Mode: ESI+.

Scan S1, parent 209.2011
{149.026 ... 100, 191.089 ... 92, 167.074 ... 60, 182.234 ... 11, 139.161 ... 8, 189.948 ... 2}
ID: The ion is C13H25N2+. This scan alone may not settle the call. Much of the strong signal is not assigned to this ion. Observed at 3050 s.

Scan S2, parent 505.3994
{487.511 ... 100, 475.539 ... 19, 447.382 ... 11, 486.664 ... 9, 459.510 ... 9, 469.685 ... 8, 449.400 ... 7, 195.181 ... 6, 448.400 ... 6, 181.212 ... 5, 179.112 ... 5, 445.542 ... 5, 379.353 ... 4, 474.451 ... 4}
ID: Ion formula probably C30H53N2O4+. This scan alone may not settle the call. Observed at 3017 s.

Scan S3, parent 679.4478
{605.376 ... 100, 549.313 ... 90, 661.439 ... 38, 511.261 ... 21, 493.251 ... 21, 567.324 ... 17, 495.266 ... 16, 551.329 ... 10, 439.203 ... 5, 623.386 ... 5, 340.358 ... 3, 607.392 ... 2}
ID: Precursor loses H2O to 661.439. Ranked ion formulas (unconfirmed): C32H63N4O11+ (score 0.20, explains 100%). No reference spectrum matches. Observed at 2955 s.

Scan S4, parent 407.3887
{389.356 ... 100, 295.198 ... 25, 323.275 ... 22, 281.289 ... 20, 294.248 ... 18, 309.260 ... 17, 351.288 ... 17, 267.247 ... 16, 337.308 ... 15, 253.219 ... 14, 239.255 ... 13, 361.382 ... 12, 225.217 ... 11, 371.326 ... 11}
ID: Ion formula probably C27H51O2+. This scan alone may not settle the call. Much of the strong signal is not assigned to this ion. Observed at 2947 s.

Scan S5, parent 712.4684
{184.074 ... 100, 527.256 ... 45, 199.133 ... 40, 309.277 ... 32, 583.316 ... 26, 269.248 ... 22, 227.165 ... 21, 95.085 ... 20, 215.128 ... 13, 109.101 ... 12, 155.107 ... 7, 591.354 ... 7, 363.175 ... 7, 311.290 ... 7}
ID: Fragments with one fitting formula: 155.107 C9H15O2+, 109.101 C8H13+, 95.085 C7H11+. No formula scored well. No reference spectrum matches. Observed at 2972 s.

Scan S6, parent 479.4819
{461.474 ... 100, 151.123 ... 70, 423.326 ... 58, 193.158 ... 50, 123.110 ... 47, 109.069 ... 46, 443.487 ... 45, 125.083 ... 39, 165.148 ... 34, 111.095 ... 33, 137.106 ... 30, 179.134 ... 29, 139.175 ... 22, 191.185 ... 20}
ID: A weak lead: FA 32:1, C32H62O2, [M+H]+. Much of the strong signal is not assigned to this ion. Observed at 2971 s.

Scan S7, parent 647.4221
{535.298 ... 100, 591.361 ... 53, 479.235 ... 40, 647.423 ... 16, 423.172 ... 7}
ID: Precursor loses C4H8 to 591.361. Ranked ion formulas (unconfirmed): C41H60O4P+ (score 0.39, explains 100%); C30H63O14+ (score 0.11, explains 95%). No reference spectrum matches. Observed at 3079 s.

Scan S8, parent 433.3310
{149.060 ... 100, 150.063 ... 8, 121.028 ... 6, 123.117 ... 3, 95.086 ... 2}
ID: Ion formula probably C27H45O4+. (p = 0.51). Observed at 2999 s.
Peak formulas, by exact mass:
149.060 = C9H9O2+
121.028 = C7H5O2+

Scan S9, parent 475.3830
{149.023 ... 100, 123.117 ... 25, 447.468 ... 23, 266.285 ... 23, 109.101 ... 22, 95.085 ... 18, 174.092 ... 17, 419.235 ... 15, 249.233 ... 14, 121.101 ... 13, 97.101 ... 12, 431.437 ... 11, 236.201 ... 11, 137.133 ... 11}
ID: Fragments with one fitting formula: 137.133 C10H17+, 123.117 C9H15+, 121.101 C9H13+, 109.101 C8H13+, 97.101 C7H13+, 95.085 C7H11+. No formula scored well. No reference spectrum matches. Observed at 3113 s.

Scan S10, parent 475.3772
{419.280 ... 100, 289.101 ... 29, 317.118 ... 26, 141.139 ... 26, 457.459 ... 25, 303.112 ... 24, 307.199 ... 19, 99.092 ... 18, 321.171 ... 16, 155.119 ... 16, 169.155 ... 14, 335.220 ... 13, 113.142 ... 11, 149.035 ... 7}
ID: Ion formula probably C30H51O4+. This scan alone may not settle the call. Much of the strong signal is not assigned to this ion. Observed at 3039 s.

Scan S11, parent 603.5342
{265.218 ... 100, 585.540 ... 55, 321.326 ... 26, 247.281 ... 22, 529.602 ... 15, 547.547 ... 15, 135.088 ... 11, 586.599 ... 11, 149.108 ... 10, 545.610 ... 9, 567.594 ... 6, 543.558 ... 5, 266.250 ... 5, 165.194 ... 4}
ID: The ion is C39H71O4+. This scan alone may not settle the call. Observed at 3053 s.

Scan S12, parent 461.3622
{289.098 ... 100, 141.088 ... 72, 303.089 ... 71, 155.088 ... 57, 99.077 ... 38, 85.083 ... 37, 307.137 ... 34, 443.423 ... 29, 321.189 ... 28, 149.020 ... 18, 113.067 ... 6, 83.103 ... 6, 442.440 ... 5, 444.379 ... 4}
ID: The ion is C29H49O4+. This scan alone may not settle the call. Much of the strong signal is not assigned to this ion. Observed at 3130 s.

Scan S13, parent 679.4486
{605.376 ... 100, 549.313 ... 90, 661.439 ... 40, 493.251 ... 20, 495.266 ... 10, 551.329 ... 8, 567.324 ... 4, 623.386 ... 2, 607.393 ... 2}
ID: Precursor loses H2O to 661.439. Ranked ion formulas (unconfirmed): C49H59O2+ (score 0.45, explains 98%); C42H64O5P+ (score 0.32, explains 100%); C32H63N4O11+ (score 0.13, explains 100%). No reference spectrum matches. Observed at 3017 s.

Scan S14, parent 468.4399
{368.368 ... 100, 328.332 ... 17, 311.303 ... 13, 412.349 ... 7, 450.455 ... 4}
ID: The ion is C29H58NO3+. This scan alone may not settle the call. Observed at 3091 s.

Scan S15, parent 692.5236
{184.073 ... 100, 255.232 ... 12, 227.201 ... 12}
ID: C37H75NO8P+; most likely C37H74NO8P as [M+H]+. No structure assigned. Likely class: Glycerophospholipids. (p = 0.84). Observed at 2938 s.
Peak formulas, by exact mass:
255.232 = C16H31O2+
227.201 = C14H27O2+
184.073 = C5H15NO4P+

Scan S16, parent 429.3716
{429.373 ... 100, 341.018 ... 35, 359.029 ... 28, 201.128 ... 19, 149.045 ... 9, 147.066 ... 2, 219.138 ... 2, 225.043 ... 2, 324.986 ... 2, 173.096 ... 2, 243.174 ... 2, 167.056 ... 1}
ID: Reads as siloxane background ion. (p = 0.95). Observed at 3015 s.

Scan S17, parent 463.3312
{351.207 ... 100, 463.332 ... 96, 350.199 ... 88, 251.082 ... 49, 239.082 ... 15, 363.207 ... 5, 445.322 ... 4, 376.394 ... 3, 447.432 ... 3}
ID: [M+H]+ of C30H42N2O2; a weak lead is 1,4-bis(octylamino)anthracene-9,10-dione, CCCCCCCCNc1ccc(NCCCCCCCC)c2c1C(=O)c1ccccc1C2=O or something close to it. Likely class: Anthracenes. (p = 0.52). Observed at 3129 s.
Candidates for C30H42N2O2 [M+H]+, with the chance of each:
1,4-bis(octylamino)anthracene-9,10-dione, CCCCCCCCNc1ccc(NCCCCCCCC)c2c1C(=O)c1ccccc1C2=O, p=0.26
1,4-bis(2-ethylhexylamino)anthracene-9,10-dione, CCCCC(CC)CNc1ccc(NCC(CC)CCCC)c2c1C(=O)c1ccccc1C2=O, p=0.26
other, p=0.48
Peak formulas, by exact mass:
463.332 = C30H43N2O2+ precursor
363.207 = C23H27N2O2+
351.207 = C22H27N2O2+
350.199 = C22H26N2O2+•
251.082 = C15H11N2O2+
239.082 = C14H11N2O2+

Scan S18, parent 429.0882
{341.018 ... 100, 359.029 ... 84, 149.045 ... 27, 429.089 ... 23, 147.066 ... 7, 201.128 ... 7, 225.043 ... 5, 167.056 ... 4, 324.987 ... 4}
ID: Reads as siloxane background ion. (p = 0.95). Observed at 3078 s.

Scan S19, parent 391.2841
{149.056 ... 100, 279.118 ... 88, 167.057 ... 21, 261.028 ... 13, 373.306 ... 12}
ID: Ion formula probably C24H39O4+. This scan alone may not settle the call. Much of the strong signal is not assigned to this ion. Observed at 3107 s.

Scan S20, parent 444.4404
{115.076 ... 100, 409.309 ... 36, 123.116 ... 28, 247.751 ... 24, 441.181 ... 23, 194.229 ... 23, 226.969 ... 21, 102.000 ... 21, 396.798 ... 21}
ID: Ion formula probably C27H58NO3+. Observed at 2945 s.

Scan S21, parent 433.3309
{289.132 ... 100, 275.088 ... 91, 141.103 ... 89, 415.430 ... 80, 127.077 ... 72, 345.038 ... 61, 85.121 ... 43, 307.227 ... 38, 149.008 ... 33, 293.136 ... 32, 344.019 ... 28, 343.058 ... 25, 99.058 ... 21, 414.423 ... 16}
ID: Ion formula probably C27H45O4+. Much of the strong signal is not assigned to this ion. Observed at 3073 s.

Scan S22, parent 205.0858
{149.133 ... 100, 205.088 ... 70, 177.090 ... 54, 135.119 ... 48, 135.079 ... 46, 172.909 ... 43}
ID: Ion formula probably C12H13O3+. This scan alone may not settle the call. Observed at 2984 s.

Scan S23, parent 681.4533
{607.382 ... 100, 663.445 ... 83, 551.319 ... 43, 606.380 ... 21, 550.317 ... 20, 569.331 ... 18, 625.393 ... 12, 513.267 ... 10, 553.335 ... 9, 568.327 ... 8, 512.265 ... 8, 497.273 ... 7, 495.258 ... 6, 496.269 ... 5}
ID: Precursor loses H2O to 663.445, C4H8 to 625.393. No formula scored well. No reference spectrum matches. Observed at 2978 s.

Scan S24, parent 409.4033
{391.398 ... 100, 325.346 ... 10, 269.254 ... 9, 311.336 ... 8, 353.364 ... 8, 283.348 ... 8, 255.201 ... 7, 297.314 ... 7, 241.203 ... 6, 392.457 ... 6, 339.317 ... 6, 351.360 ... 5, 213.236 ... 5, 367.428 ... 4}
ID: The ion is C27H53O2+. This scan alone may not settle the call. Observed at 3025 s.

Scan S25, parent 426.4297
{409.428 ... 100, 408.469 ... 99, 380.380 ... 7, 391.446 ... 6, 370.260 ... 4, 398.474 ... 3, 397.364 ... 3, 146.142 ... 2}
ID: C27H56NO2+; most likely C27H55NO2 as [M+H]+. No structure assigned. This scan alone may not settle the call. (p = 0.71). Observed at 3015 s.

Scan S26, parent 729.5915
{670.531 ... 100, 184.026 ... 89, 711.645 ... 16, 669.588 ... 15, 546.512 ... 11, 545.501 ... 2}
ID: Ranked ion formulas (unconfirmed): C41H82N2O6P+ (score 0.13, explains 82%). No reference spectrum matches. Observed at 3093 s.

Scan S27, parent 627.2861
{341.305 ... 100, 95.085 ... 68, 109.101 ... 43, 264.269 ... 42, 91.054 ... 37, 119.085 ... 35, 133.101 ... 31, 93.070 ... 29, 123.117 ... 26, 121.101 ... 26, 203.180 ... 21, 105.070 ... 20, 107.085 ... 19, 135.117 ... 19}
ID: Fragments with one fitting formula: 135.117 C10H15+, 133.101 C10H13+, 123.117 C9H15+, 121.101 C9H13+, 119.085 C9H11+, 109.101 C8H13+, 107.085 C8H11+, 105.070 C8H9+, 95.085 C7H11+, 93.070 C7H9+, 91.054 C7H7+. Often a marker: 91.054 (benzyl or tropylium); isomers are possible. No formula scored well. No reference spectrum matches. Observed at 3053 s.

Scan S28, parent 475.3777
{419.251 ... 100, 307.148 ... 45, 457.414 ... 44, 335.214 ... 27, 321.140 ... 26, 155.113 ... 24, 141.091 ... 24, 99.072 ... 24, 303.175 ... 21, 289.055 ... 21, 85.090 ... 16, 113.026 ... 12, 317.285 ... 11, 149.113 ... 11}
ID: Ion formula probably C30H51O4+. Much of the strong signal is not assigned to this ion. Observed at 2980 s.

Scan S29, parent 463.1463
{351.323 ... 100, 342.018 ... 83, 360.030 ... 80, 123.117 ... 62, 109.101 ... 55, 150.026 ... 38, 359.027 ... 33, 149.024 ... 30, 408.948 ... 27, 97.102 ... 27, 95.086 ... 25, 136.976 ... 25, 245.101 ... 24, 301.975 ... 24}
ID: Fragments with one fitting formula: 123.117 C9H15+, 109.101 C8H13+, 95.086 C7H11+. No formula scored well. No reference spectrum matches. Observed at 2969 s.

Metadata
Sample origin: Homo sapiens
MS platform: LTQ Orbitrap Velos
Extract: MPLEx chloroform phase (lipids)
Time: 36 h
Treatment: icMERS-CoV infection
Material: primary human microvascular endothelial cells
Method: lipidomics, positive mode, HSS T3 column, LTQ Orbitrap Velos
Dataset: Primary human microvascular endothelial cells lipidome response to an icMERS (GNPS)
